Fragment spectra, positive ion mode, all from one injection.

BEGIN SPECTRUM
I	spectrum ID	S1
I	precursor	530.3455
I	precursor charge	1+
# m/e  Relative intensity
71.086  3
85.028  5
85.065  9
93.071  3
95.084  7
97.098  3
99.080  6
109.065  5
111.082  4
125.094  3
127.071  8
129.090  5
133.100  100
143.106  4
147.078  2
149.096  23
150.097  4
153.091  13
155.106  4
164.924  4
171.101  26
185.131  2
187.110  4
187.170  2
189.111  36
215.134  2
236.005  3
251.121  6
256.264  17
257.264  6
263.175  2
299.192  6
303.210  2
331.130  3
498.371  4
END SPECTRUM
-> C31H48NO6+; most likely C31H44O6 as [M+NH4]+. No structure assigned. Estimated probability 0.82. tR 16.2 min.
Peak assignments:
85.028 C4H5O2+
85.065 C5H9O+
95.084 C7H11+
99.080 C6H11O+
109.065 C7H9O+
129.090 C7H13O2+
133.100 C10H13+
143.106 C8H15O2+
149.096 C10H13O+
153.091 C9H13O2+
155.106 C9H15O2+
171.101 C9H15O3+
189.111 C9H17O4+
256.264 C16H34NO+

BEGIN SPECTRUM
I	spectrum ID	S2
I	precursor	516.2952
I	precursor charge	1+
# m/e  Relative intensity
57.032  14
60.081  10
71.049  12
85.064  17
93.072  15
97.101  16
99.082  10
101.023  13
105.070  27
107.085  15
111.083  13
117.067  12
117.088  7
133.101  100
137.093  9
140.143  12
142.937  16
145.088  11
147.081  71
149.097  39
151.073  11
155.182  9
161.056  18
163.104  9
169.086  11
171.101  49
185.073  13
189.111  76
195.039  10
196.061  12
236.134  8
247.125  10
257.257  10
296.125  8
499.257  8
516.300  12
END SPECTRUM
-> No formula scored well. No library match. tR 15.6 min.

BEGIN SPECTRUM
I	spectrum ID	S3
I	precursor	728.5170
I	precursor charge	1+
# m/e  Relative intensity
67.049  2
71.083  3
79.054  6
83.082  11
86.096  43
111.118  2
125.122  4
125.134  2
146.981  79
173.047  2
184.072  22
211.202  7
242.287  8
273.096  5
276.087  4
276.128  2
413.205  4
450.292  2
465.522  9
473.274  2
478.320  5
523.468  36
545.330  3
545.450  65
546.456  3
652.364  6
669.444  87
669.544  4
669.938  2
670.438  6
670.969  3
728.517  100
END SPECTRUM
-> C38H76NNaO8P+; most likely C38H76NO8P as [M+Na]+. No structure assigned. Estimated probability 0.73. tR 16.0 min.
Peak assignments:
79.054 C6H7+
86.096 C5H12N+
146.981 C2H5NaO4P+
211.202 C14H27O+
413.205 C19H35NaO6P+
478.320 C22H50NNaO6P+
669.444 C35H67NaO8P+ loss of C3H9N
670.438 C34H66NNaO8P+ loss of C4H10
728.517 precursor

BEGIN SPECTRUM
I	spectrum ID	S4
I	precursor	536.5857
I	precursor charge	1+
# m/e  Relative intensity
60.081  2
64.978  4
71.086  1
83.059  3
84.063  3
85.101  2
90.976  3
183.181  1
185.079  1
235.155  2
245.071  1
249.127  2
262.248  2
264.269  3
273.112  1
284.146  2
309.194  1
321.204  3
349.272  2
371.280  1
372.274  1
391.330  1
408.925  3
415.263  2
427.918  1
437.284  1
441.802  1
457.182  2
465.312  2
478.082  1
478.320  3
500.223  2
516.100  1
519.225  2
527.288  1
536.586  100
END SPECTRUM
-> No formula scored well. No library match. tR 16.3 min.

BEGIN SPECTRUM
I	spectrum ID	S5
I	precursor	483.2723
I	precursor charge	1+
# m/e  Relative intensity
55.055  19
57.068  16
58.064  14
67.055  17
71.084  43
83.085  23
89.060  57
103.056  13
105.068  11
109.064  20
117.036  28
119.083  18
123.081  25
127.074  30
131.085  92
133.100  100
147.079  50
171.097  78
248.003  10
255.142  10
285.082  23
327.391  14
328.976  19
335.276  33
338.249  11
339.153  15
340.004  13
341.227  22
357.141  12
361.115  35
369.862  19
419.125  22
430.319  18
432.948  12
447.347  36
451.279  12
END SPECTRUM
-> No formula scored well. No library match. tR 15.7 min.

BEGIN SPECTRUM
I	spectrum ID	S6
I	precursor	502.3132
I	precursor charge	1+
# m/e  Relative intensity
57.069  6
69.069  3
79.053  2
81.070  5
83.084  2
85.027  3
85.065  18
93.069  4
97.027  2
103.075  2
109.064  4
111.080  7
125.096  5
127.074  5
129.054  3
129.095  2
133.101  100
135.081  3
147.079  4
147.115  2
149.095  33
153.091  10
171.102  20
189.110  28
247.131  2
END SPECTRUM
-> Likely CCCc1ccc(C2OC(C(O)CO)C3OC(c4ccc(CCC)cc4)OC(CCC)C3O2)cc1 (C29H40O6, [M+NH4]+). Estimated probability 0.79. tR 16.2 min.
Peak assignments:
57.069 C4H9+
81.070 C6H9+
85.065 C5H9O+
111.080 C7H11O+
125.096 C8H13O+
127.074 C7H11O2+
133.101 C10H13+
149.095 C10H13O+
153.091 C9H13O2+
171.102 C9H15O3+
189.110 C9H17O4+
Ranked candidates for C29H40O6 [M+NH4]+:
CCCc1ccc(C2OC(C(O)CO)C3OC(c4ccc(CCC)cc4)OC(CCC)C3O2)cc1, p=0.79
something else, p=0.21

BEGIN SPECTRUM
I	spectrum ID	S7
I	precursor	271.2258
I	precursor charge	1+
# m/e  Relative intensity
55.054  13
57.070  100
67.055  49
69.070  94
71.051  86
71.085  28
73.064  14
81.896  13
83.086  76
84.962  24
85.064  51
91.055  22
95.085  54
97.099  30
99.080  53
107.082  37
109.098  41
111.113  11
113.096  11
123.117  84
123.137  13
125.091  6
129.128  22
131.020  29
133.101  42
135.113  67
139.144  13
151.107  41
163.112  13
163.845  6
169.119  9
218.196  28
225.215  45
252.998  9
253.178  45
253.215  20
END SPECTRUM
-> Best ion formula, uncertain: C16H31O3+. Estimated probability 0.59. tR 16.1 min.
Peak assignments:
55.054 C4H7+
57.070 C4H9+
67.055 C5H7+
69.070 C5H9+
71.085 C5H11+
73.064 C4H9O+
83.086 C6H11+
85.064 C5H9O+
91.055 C7H7+
95.085 C7H11+
97.099 C7H13+
99.080 C6H11O+
113.096 C7H13O+
123.117 C9H15+
129.128 C8H17O+
133.101 C10H13+
169.119 C10H17O2+
253.215 C16H29O2+ loss of H2O

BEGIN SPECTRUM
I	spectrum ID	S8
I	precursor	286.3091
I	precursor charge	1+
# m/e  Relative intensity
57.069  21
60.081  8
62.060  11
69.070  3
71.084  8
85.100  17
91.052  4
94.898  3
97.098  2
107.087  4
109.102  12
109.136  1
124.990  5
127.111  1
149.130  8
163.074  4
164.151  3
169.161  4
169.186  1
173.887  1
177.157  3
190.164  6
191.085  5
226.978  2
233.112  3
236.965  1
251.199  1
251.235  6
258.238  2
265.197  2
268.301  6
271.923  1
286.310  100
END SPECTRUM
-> Best ion formula, uncertain: C18H40NO+. This scan alone may not settle the call. Estimated probability 0.87. tR 15.9 min.
Peak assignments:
57.069 C4H9+
60.081 C3H10N+
62.060 C2H8NO+
69.070 C5H9+
71.084 C5H11+
85.100 C6H13+
109.102 C8H13+
127.111 C8H15O+
268.301 C18H38N+ loss of H2O
286.310 precursor

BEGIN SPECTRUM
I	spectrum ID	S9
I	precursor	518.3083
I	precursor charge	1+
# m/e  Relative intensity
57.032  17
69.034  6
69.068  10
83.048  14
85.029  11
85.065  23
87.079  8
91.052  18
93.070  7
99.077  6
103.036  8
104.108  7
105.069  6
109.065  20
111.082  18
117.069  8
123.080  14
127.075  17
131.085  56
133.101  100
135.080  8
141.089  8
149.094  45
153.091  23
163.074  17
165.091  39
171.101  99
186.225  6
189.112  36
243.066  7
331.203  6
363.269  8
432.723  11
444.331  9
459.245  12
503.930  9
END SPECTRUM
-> Best ion formula, uncertain: C29H44NO7+. This scan alone may not settle the call. Estimated probability 0.69. tR 15.6 min.
Peak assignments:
57.032 C3H5O+
69.034 C4H5O+
69.068 C5H9+
83.048 C5H7O+
85.029 C4H5O2+
85.065 C5H9O+
87.079 C5H11O+
91.052 C7H7+
93.070 C7H9+
105.069 C8H9+
109.065 C7H9O+
117.069 C9H9+
123.080 C8H11O+
127.075 C7H11O2+
131.085 C10H11+
133.101 C10H13+
135.080 C9H11O+
141.089 C8H13O2+
149.094 C10H13O+
153.091 C9H13O2+
163.074 C10H11O2+
165.091 C10H13O2+
171.101 C9H15O3+
189.112 C9H17O4+
243.066 C14H11O4+

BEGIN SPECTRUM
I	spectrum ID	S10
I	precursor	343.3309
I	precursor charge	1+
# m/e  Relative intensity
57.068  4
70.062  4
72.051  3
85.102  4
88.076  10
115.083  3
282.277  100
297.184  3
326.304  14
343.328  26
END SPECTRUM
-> C20H43N2O2+; most likely C20H42N2O2 as [M+H]+. No structure assigned. Estimated probability 0.94. tR 15.9 min.
Peak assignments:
85.102 C6H13+
88.076 C4H10NO+
282.277 C18H36NO+ loss of C2H7NO
326.304 C20H40NO2+ loss of NH3
343.328 precursor
Ranked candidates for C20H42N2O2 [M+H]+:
N-[2-(2-hydroxyethylamino)ethyl]hexadecanamide, CCCCCCCCCCCCCCCC(=O)NCCNCCO, p=0.30
CCCCCCCCCCCCCCCC(=O)N(CCN)CCO (in silico), p=0.09
something else, p=0.61

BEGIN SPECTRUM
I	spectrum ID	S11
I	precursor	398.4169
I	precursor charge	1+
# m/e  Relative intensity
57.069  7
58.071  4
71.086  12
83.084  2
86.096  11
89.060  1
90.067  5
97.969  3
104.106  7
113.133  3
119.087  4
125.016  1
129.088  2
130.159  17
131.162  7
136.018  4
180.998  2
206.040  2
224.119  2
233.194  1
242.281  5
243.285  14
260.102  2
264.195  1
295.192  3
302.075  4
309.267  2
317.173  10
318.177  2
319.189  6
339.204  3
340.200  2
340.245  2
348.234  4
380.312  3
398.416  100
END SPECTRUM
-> No formula scored well. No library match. tR 16.4 min.

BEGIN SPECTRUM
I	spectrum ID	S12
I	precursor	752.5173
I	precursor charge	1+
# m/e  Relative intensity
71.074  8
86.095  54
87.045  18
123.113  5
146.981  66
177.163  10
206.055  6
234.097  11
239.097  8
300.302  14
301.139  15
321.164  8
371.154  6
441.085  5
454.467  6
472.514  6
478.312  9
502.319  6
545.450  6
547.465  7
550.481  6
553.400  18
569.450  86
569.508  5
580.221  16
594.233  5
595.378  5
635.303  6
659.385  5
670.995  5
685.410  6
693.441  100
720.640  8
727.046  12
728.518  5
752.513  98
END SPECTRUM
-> Probably PC 32:2, C40H76NO8P, as [M+Na]+. Estimated probability 0.75. tR 15.9 min.
Peak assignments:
86.095 C5H12N+
87.045 C4H7O2+
146.981 C2H5NaO4P+
177.163 C13H21+
502.319 C24H50NNaO6P+
693.441 C37H67NaO8P+ loss of C3H9N
752.513 precursor

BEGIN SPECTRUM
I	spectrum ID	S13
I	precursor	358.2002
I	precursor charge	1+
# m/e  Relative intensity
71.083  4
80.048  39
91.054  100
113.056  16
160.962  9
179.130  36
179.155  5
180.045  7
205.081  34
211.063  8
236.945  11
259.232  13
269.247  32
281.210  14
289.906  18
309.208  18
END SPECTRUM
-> Best ion formula, uncertain: C21H28NO4+. This scan alone may not settle the call. Estimated probability 0.83. tR 15.7 min.
Peak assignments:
80.048 C5H6N+
91.054 C7H7+

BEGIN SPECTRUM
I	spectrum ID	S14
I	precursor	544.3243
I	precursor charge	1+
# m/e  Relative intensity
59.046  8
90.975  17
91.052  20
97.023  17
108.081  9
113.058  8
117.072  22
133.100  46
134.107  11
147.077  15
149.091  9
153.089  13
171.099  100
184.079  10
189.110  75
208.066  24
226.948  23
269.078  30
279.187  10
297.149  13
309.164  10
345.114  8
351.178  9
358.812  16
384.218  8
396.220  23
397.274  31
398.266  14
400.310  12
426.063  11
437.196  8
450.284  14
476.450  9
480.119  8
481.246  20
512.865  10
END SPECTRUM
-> Precursor loses C6H10O4 to 398.266. No formula scored well. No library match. tR 16.0 min.

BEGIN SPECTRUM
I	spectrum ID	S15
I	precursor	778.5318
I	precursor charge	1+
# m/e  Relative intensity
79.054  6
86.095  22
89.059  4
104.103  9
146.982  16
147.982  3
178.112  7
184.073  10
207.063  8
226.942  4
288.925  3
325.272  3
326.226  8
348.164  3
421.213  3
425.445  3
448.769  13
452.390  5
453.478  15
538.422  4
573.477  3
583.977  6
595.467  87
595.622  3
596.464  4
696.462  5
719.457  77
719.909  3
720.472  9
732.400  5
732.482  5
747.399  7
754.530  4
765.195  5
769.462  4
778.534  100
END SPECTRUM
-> Precursor loses C3H9N to 719.457. No formula scored well. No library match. tR 16.4 min.

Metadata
Sample origin: Mus musculus
Acquired on: 6545 Q-TOF LC/MS
Sample metadata: material: bronchoalveolar lavage fluid; extract: chloroform-methanol-water (1:3:1); treatment: LPS ARDS plus IL10 engineered EVs; health: ARDS model; latitude and longitude as deposited: 40.00 N, 83.02 W
Dataset: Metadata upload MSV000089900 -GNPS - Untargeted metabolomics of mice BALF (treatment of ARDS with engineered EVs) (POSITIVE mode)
Tags: BALF, Mouse, ARDS, Extracellular vesicles
